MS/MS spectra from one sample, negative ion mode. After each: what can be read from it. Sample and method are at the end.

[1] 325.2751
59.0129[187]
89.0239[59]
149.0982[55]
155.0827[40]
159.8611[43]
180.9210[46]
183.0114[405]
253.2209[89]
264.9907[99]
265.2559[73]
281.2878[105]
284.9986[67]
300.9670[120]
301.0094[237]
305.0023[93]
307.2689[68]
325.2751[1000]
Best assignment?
Not annotated. RT 9.9 min. CE 40.

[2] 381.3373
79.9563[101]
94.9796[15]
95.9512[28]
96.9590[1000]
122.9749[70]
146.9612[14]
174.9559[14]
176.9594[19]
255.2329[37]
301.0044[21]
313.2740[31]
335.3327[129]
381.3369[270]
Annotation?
Ion formula probably C24H45O3-. This scan alone may not settle the call. The spectrum may be mixed. RT 9.9 min. CE 40.

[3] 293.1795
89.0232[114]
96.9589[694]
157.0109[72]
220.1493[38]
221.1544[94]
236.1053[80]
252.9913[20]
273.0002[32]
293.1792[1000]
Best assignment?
Candidate ion formulas, none certain: C14H29O4S- 0.83. If right, neutral C14H30O4S, [M-H]-. Under C14H29O4S-: assigned ions: 96.9589 HO4S-, 89.0232 C3H5O3-. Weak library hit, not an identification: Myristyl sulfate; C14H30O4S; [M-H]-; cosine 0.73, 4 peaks. RT 9.9 min. CE 40.

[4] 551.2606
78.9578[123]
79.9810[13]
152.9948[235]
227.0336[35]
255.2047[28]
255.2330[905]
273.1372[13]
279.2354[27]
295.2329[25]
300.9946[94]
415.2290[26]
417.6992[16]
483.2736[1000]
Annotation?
Ion formula probably C23H45NaO11P-. This ion alone may not settle the call. RT 9.9 min. CE 40.

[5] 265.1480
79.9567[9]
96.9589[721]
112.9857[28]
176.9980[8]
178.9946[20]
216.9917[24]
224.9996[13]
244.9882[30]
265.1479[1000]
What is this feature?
Candidate ion formulas, none certain: C12H25O4S- 0.51. If right, neutral C12H26O4S, [M-H]-. RT 9.8 min. CE 40.

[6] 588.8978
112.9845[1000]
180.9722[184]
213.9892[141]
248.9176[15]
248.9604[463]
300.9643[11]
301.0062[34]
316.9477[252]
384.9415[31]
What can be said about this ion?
Likely inorganic or metal-containing ion. RT 9.8 min. CE 40.

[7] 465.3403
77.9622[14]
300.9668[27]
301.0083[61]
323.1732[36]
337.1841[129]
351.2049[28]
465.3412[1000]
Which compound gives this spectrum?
Ion formula probably C28H47O5-. What was isolated is the M+2 isotope of that ion. RT 9.9 min. CE 40.

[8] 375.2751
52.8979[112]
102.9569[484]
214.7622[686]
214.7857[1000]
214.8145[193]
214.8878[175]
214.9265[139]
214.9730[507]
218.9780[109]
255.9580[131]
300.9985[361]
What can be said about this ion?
Ion formula probably C20H39O6-. Much of the strong signal is not assigned to this ion. RT 9.8 min. CE 40.

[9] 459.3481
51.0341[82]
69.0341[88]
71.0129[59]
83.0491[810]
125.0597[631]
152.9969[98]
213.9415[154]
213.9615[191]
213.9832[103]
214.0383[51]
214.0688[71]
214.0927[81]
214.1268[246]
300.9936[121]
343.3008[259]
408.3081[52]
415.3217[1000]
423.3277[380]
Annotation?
Ion C29H47O4-, likely [M-H]- of C29H48O4; structure open. The spectrum may be mixed. RT 9.9 min. CE 40.

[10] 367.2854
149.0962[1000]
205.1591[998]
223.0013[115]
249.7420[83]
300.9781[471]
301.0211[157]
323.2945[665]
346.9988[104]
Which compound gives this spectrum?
Ion formula probably C22H39O4-. The spectrum may be mixed. RT 9.9 min. CE 40.
Fragment ions: 323.2945: C21H39O2- loss of CO2; 205.1591: C14H21O-; 149.0962: C10H13O-

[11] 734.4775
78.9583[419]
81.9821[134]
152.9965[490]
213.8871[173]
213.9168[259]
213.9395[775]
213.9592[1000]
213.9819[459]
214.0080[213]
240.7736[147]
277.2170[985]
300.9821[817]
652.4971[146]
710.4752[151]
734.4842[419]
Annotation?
Ion formula probably C41H69NO8P-. This scan alone may not settle the call. RT 9.9 min. CE 40.

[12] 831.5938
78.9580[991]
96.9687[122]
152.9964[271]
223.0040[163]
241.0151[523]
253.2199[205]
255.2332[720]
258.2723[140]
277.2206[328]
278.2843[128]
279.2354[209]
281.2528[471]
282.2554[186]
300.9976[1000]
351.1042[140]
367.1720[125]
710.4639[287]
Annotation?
Ion formula probably C45H85NO10P-. What was isolated is the M+1 isotope of that ion. The spectrum may be mixed. RT 9.9 min. CE 40.

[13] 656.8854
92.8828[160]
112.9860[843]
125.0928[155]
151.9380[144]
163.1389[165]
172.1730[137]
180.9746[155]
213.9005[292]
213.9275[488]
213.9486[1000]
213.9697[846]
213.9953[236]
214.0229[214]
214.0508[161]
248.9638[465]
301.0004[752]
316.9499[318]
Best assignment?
Likely inorganic or metal-containing ion. RT 9.8 min. CE 40.

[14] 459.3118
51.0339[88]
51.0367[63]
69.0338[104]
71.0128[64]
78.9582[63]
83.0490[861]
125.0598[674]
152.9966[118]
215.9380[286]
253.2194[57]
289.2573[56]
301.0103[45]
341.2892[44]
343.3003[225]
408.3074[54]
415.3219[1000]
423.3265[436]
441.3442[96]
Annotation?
Unknown. RT 9.9 min. CE 40.

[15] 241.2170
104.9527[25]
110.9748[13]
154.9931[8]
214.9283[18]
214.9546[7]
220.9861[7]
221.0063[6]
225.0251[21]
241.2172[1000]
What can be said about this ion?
Ion formula probably C15H29O2-. This scan alone may not settle the call. RT 9.8 min. CE 40.

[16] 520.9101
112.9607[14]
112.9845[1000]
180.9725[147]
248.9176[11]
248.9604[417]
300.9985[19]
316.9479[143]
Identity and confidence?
Likely inorganic or metal-containing ion. RT 9.9 min. CE 40.

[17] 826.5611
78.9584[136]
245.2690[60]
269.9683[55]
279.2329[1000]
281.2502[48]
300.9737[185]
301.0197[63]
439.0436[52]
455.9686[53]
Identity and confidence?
Ion formula probably C43H82NNaO10P-. This ion alone may not settle the call. RT 9.8 min. CE 40.

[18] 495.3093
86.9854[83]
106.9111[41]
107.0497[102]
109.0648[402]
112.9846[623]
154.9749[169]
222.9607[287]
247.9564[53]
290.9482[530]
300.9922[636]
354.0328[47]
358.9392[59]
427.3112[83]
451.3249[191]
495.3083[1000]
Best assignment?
Ion formula probably C29H44NaO5-. This ion alone may not settle the call. RT 9.9 min. CE 40.

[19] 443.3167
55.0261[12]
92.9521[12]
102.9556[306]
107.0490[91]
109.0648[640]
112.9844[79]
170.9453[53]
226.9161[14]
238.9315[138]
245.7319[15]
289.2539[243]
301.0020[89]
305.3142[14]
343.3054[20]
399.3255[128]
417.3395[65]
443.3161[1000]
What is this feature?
Ion C28H43O4-, likely [M-H]- of C28H44O4; structure open. RT 9.9 min. CE 40.

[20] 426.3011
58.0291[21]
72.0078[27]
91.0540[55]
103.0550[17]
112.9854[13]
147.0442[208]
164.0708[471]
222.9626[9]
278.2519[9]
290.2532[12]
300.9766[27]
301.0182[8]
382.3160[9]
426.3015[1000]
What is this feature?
Candidate ion formulas, none certain: C27H40NO3- 0.89. If right, neutral C27H41NO3, [M-H]-. Under C27H40NO3-: fragment formulas: 164.0708 C9H10NO2-, 147.0442 C9H7O2-, 91.0540 C7H7-, 72.0078 C2H2NO2-, 58.0291 C2H4NO-. RT 9.8 min. CE 40.

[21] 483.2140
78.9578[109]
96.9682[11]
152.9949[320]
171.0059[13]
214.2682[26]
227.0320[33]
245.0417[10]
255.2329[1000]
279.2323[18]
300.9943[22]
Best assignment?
Ion formula probably C22H37NaO8P-. This ion alone may not settle the call. The spectrum may be mixed. RT 9.8 min. CE 40.

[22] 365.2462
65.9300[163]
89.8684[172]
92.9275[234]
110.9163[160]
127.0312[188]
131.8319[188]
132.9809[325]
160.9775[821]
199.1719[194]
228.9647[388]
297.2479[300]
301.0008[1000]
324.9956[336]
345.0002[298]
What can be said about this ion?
Ion formula probably C19H38ClO4-. This ion alone may not settle the call. Much of the strong signal is not assigned to this ion. RT 9.8 min. CE 40.

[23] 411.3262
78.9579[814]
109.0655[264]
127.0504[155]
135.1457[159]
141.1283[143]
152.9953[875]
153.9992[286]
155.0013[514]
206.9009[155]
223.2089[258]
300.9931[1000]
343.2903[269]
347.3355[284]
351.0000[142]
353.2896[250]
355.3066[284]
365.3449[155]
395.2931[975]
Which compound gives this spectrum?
Not annotated. The spectrum may be mixed. RT 9.9 min. CE 40.

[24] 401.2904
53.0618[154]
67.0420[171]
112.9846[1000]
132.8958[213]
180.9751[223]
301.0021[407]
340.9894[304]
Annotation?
Ion formula probably C22H41O6-. This scan alone may not settle the call. Much of the strong signal is not assigned to this ion. RT 9.9 min. CE 40.

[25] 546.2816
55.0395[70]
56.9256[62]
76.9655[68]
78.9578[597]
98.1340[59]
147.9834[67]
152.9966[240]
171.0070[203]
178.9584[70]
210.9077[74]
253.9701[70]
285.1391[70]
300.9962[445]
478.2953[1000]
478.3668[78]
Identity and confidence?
Ion formula probably C24H46NNaO9P-. This ion alone may not settle the call. RT 9.9 min. CE 40.

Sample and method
Source: Triticum aestivum
Acquired on: Thermo Q Exactive HF-X Orbitrap
Preparation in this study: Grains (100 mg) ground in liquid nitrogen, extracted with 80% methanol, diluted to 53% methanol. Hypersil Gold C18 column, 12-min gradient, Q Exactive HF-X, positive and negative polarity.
Strain: Zhoumai 22
Material: grain
Method: negative polarity, C18
Extract: 80% methanol
Run details: cultivar: ZM22
Dataset: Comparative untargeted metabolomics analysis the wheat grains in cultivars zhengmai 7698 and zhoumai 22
